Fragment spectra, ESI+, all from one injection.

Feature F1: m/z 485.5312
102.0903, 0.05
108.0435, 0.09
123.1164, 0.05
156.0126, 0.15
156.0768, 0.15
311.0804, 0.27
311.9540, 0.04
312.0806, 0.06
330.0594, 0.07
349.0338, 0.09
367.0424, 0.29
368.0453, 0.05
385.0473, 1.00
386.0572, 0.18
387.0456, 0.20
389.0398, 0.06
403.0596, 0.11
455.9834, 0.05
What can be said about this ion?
Reads as inorganic or metal-containing ion. This scan alone may not settle the call. Estimated probability 0.73. It comes off at 3.8 min.

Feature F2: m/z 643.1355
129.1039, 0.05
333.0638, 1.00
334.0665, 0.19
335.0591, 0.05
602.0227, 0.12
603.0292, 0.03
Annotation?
Tentative composition C24H28N8NaO8S2+. Estimated probability 0.79. It comes off at 3.9 min.

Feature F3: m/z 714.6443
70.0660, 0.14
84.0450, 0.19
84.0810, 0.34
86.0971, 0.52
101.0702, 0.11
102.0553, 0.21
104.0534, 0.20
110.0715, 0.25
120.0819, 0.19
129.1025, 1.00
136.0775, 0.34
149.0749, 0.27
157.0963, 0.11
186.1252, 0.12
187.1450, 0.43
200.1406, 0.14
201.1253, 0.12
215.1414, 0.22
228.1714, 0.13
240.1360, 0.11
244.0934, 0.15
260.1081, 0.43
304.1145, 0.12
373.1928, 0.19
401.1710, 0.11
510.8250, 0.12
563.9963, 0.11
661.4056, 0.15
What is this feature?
By mass alone: 120.0819 C8H10N+, 110.0715 C5H8N3+, 102.0553 C4H8NO2+, 86.0971 C5H12N+, 84.0810 C5H10N+, 84.0450 C4H6NO+, 70.0660 C4H8N+. Possible markers: 120.0819 (phenylalanine immonium), 110.0715 (histidine immonium), 86.0971 (leucine or isoleucine immonium). It comes off at 3.9 min.

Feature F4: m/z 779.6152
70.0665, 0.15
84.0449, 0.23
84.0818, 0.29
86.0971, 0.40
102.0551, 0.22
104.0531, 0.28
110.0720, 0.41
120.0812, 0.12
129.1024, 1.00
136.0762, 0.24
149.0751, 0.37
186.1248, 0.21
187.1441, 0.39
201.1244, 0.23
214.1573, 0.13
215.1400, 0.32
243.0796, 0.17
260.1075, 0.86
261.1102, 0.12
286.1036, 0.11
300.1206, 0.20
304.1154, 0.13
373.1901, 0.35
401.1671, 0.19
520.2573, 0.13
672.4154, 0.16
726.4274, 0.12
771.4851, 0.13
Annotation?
By mass alone: 120.0812 C8H10N+, 102.0551 C4H8NO2+, 86.0971 C5H12N+, 84.0818 C5H10N+, 84.0449 C4H6NO+. Possible markers: 86.0971 (leucine or isoleucine immonium), 84.0818 (lysine or pipecolate immonium), 84.0449 (glutamate or glutamine fragment). It comes off at 3.9 min.

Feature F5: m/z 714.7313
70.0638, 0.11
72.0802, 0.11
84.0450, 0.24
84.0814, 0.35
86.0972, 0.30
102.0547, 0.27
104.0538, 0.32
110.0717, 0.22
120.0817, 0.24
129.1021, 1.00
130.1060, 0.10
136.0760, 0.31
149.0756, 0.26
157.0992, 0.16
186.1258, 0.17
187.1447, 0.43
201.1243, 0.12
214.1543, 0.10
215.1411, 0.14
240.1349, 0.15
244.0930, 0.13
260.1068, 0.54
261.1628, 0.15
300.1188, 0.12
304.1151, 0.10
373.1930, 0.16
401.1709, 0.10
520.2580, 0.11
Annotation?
By mass alone: 120.0817 C8H10N+, 110.0717 C5H8N3+, 102.0547 C4H8NO2+, 86.0972 C5H12N+, 84.0814 C5H10N+, 84.0450 C4H6NO+, 72.0802 C4H10N+. Possible markers: 120.0817 (phenylalanine immonium), 110.0717 (histidine immonium), 86.0972 (leucine or isoleucine immonium). It comes off at 3.9 min.

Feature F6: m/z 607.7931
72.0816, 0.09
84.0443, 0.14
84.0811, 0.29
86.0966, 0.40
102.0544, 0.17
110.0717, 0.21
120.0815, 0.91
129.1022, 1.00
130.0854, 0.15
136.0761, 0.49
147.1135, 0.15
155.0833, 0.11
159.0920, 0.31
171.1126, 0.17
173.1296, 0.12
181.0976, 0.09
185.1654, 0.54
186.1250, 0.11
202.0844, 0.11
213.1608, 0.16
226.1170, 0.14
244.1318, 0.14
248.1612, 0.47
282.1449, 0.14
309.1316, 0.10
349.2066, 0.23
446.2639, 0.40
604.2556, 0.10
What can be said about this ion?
By mass alone: 159.0920 C10H11N2+, 147.1135 C6H15N2O2+, 120.0815 C8H10N+, 110.0717 C5H8N3+, 86.0966 C5H12N+, 84.0811 C5H10N+, 84.0443 C4H6NO+, 72.0816 C4H10N+. Possible markers: 159.0920 (tryptophan immonium), 120.0815 (phenylalanine immonium), 110.0717 (histidine immonium). It comes off at 4.0 min.

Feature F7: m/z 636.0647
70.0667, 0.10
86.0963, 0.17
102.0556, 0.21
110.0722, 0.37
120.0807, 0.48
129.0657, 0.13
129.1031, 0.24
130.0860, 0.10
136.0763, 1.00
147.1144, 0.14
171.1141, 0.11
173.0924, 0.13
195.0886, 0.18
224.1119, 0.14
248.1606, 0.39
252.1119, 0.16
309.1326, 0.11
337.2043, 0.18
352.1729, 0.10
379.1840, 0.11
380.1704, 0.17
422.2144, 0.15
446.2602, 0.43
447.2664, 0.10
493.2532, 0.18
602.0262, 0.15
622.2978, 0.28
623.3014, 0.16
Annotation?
By mass alone: 173.0924 C7H13N2O3+, 136.0763 C8H10NO+, 129.1031 C6H13N2O+, 129.0657 C5H9N2O2+, 120.0807 C8H10N+, 102.0556 C4H8NO2+, 86.0963 C5H12N+. Possible markers: 136.0763 (tyrosine immonium), 120.0807 (phenylalanine immonium), 86.0963 (leucine or isoleucine immonium). It comes off at 4.0 min.

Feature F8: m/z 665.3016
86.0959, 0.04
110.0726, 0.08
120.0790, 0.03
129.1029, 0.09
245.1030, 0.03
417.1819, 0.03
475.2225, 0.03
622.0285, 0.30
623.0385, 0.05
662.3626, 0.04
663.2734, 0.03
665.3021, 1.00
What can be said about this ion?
By mass alone: 129.1029 C6H13N2O+, 86.0959 C5H12N+. It comes off at 4.0 min.

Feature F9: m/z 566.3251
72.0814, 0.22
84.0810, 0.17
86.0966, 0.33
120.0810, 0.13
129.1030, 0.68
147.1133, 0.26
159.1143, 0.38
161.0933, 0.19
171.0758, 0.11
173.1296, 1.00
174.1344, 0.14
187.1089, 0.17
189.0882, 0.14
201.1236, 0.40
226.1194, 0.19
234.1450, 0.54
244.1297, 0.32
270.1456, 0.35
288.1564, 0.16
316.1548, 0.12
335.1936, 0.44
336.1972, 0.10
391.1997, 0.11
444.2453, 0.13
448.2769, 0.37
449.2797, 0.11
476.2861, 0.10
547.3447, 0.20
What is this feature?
Tentative composition C28H50NNaO7P+. The call may need more than this one scan. It comes off at 4.1 min.

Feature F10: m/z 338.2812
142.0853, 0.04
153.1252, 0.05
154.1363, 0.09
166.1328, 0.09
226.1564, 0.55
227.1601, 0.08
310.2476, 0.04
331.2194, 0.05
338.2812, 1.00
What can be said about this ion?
Ranked ion formulas (unconfirmed): C19H36N3O2+ (42% of fragment height). It comes off at 4.9 min.

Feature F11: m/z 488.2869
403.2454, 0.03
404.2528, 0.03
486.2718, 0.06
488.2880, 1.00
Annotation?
Tentative composition C28H39N3NaO3+. This scan alone may not settle the call. It comes off at 5.0 min.

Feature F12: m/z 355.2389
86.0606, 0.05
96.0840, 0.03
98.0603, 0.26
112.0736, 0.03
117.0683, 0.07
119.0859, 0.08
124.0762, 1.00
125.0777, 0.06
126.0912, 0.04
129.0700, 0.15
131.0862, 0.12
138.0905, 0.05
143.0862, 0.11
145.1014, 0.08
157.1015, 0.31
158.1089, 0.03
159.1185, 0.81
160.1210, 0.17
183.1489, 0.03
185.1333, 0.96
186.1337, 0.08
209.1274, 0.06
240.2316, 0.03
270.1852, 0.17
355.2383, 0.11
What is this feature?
Tentative composition C22H31N2O2+. Estimated probability 0.77. It comes off at 5.1 min.
Fragment ions: 86.0606 C4H8NO+ | 98.0603 C5H8NO+ | 119.0859 C9H11+ | 124.0762 C7H10NO+ | 129.0700 C10H9+ | 131.0862 C10H11+ | 143.0862 C11H11+ | 145.1014 C11H13+ | 157.1015 C12H13+ (C10H18N2O2 lost) | 159.1185 C12H15+ (C10H16N2O2 lost) | 185.1333 C14H17+ (C8H14N2O2 lost) | 270.1852 C18H24NO+ (C4H7NO lost) | 355.2383 precursor

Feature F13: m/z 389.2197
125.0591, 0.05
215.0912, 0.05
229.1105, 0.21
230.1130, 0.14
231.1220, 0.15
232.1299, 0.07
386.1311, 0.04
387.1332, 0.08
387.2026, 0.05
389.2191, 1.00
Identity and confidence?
Tentative composition C23H30N2NaO2+. This scan alone may not settle the call. It comes off at 5.3 min.

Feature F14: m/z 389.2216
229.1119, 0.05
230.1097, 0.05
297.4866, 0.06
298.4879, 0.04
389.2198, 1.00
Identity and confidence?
Tentative composition C23H30N2NaO2+. This scan alone may not settle the call. It comes off at 5.3 min.

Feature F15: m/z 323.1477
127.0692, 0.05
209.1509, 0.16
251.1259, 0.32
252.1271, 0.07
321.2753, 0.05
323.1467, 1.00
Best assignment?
Tentative composition C15H24NaO6+. This scan alone may not settle the call. It comes off at 5.5 min.

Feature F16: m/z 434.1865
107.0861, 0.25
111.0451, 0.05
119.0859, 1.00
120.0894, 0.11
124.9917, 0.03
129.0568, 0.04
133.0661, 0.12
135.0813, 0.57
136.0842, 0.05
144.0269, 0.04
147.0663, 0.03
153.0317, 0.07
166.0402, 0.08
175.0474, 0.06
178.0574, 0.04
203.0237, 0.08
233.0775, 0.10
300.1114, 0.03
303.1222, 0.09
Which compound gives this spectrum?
By mass alone: 135.0813 C9H11O+, 119.0859 C9H11+, 111.0451 C6H7O2+, 107.0861 C8H11+. It comes off at 5.7 min.

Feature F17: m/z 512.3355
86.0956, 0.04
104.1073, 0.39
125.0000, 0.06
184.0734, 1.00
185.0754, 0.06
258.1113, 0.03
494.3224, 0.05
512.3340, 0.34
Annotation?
A weak lead: LPC 16:0;O, C24H50NO8P, [M+H]+. Estimated probability 0.97. It comes off at 5.9 min.
Fragment ions: 104.1073 C5H14NO+ | 125.0000 C2H6O4P+ | 184.0734 C5H15NO4P+ | 512.3340 precursor

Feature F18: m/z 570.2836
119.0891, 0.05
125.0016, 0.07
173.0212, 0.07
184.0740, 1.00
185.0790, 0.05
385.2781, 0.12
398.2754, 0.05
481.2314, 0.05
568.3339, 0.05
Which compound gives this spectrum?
A weak lead: LPS 22:6, C28H44NO9P, [M+H]+. This scan alone may not settle the call. Estimated probability 0.57. It comes off at 6.2 min.
Fragment ions: 173.0212 C3H10O6P+ | 184.0740 C5H15NO4P+

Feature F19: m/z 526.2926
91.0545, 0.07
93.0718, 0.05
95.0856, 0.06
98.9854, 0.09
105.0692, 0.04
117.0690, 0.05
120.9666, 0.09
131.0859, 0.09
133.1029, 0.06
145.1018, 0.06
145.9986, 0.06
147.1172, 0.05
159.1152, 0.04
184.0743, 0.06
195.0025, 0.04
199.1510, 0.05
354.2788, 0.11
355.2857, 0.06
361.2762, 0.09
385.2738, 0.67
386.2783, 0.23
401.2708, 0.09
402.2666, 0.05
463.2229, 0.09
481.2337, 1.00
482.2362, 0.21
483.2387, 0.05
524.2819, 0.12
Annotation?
The ion is C27H45NO7P+. This scan alone may not settle the call. It comes off at 6.2 min.

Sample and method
Sample origin: Mus musculus
Acquired on: impact
Preparation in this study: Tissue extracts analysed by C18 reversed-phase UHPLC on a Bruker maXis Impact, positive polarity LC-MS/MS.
Method: C18 RP-UHPLC positive maXis Impact
Material: vagina
Keywords: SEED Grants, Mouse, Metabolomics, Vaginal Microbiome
